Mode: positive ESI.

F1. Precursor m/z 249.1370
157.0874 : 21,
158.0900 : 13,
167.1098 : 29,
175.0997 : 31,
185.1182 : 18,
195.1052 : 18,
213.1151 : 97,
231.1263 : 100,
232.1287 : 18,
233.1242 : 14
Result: A weak lead: MG 8:1;O2, C11H20O6, [M+H]+. Retention 2.6 min.
Peaks: 231.1263 C11H19O5+ (H2O lost) | 213.1151 C11H17O4+ (2 H2O lost) | 195.1052 C11H15O3+ (3 H2O lost) | 185.1182 C10H17O3+ (CH2O2 + H2O lost) | 175.0997 C8H15O4+ (C3H6O2 lost) | 167.1098 C10H15O2+ (CH6O4 lost) | 157.0874 C8H13O3+ (C3H8O3 lost)

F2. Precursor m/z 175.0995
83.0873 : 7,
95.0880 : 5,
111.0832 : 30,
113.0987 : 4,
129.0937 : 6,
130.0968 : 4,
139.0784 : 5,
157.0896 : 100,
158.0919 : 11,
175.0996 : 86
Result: The ion is C8H15O4+. A better scan would help confirm this. Retention 2.6 min.

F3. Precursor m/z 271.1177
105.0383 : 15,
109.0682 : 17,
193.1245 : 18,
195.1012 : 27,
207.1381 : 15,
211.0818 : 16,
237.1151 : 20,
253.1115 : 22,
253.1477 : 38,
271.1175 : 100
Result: The ion is C11H20NaO6+. This ion alone may not settle the call. Some main peaks are unassigned, so the spectrum may be mixed. Retention 2.6 min.

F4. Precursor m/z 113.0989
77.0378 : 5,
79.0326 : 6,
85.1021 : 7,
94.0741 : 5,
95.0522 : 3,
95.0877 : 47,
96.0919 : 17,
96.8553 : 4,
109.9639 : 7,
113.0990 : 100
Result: Losses from the precursor: H2O to 95.0877. Fragments with one fitting formula: 95.0877 C7H11+, 85.1021 C6H13+. Retention 2.6 min.

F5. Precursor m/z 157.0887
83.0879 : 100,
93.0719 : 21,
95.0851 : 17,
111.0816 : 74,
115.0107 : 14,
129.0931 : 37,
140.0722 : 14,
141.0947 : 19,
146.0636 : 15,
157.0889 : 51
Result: The ion is C8H13O3+. A better scan would help confirm this. Retention 2.6 min.
Candidates, with the chance of each: Suberic acid, O=C(O)CCCCCCC(=O)O as [M+H-H2O]+ 0.11 | 3,3,5-trimethyloxane-2,6-dione, CC1CC(C)(C)C(=O)OC1=O as [M+H]+ 0.06 | 3,3,5,5-tetramethyloxolane-2,4-dione, CC1(C)OC(=O)C(C)(C)C1=O as [M+H]+ 0.04 | something else 0.79
Peaks: 157.0889 C8H13O3+ precursor | 129.0931 C7H13O2+ (CO lost) | 111.0816 C7H11O+ (CH2O2 lost) | 95.0851 C7H11+ (CH2O3 lost) | 93.0719 C7H9+ (CH2O2 + H2O lost) | 83.0879 C6H11+ (C2H2O3 lost)

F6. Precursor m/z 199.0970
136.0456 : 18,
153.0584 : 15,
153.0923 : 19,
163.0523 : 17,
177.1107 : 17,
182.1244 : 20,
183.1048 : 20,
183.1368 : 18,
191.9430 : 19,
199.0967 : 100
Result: Ion formula probably C10H15O4+. Some main peaks are unassigned, so the spectrum may be mixed. Retention 2.6 min.

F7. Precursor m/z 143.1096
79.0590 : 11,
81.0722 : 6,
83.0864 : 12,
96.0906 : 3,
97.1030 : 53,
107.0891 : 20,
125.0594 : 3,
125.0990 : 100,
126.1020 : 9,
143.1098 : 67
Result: Losses from the precursor: H2O to 125.0990, 2 H2O to 107.0891, CH2O2 to 97.1030. Fragments with one fitting formula: 97.1030 C7H13+, 81.0722 C6H9+. Retention 2.6 min.

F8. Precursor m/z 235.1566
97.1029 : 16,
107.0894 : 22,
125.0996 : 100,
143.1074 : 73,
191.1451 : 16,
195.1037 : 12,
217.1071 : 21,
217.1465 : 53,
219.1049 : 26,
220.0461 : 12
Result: The ion is C11H23O5+. A better scan would help confirm this. Some main peaks are unassigned, so the spectrum may be mixed. Retention 2.7 min.

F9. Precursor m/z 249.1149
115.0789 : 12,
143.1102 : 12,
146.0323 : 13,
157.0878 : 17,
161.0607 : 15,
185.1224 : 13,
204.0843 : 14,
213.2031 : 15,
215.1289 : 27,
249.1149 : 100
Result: Ion formula probably C14H17O4+. A better scan would help confirm this. Retention 2.7 min.

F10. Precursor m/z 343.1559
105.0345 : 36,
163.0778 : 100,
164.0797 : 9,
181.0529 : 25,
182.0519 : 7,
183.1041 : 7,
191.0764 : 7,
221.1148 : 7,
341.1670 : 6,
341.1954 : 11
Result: Likely Di(propylene glycol) dibenzoate, CC(COCC(C)OC(=O)c1ccccc1)OC(=O)c1ccccc1 or a close isomer (C20H22O5, [M+H]+). Retention 2.7 min.
Candidates for C20H22O5 [M+H]+, with the chance of each: Di(propylene glycol) dibenzoate, CC(COCC(C)OC(=O)c1ccccc1)OC(=O)c1ccccc1 0.43 | 2-(2-benzoyloxypropoxy)propyl benzoate, CC(COC(=O)c1ccccc1)OCC(C)OC(=O)c1ccccc1 0.11 | 3-(3-benzoyloxypropoxy)propyl benzoate, O=C(OCCCOCCCOC(=O)c1ccccc1)c1ccccc1 0.07 | something else 0.39
Peaks: 183.1041 C10H15O3+ (C10H8O2 lost) | 181.0529 C9H9O4+ (C11H14O lost) | 163.0778 C10H11O2+ (C10H12O3 lost) | 105.0345 C7H5O+

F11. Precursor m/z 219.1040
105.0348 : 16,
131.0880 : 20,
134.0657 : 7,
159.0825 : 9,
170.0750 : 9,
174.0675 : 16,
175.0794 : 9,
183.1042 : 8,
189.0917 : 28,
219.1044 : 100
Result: Ion formula probably C13H15O3+. Retention 2.7 min.

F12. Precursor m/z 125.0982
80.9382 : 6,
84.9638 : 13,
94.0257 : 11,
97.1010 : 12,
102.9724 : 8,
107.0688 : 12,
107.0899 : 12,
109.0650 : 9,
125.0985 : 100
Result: Ion formula probably C8H13O+. A better scan would help confirm this. Retention 2.7 min.

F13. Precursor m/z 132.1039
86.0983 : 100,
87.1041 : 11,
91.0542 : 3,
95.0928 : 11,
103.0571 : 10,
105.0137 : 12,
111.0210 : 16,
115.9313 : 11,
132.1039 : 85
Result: [M+H]+ of C6H13NO2; a weak lead is Leucine, CC(C)CC(N)C(=O)O or something close to it. A better scan would help confirm this. Retention 2.7 min.
Candidates for C6H13NO2 [M+H]+, with the chance of each: Leucine, CC(C)CC(N)C(=O)O 0.54 | Isoleucine, CCC(C)C(N)C(=O)O 0.06 | something else 0.40
Peaks: 132.1039 C6H14NO2+ precursor | 86.0983 C5H12N+ (CH2O2 lost)

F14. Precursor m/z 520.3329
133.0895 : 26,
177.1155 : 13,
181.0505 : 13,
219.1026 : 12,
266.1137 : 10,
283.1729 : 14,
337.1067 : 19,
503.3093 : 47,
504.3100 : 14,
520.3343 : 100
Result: Ion formula probably C22H50NO12+. A better scan would help confirm this. Retention 2.7 min.
Peaks: 520.3343 C22H50NO12+ precursor | 503.3093 C22H47O12+ (NH3 lost) | 283.1729 C19H23O2+ | 219.1026 C13H15O3+ | 181.0505 C9H9O4+

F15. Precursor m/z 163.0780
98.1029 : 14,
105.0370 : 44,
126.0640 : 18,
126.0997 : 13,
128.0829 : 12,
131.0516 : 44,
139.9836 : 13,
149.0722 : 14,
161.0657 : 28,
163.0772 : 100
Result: Ion formula probably C10H11O2+. A better scan would help confirm this. Some main peaks are unassigned, so the spectrum may be mixed. Retention 2.8 min.

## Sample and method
Sample origin: Homo sapiens
Mass spectrometer: maXis
Preparation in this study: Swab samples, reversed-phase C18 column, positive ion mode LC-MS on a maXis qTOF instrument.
Material: swab, nose
Method: C18 column, positive mode, maXis
Title: Surferbiome Morocco
Keywords: surferbiome, americangut
MassIVE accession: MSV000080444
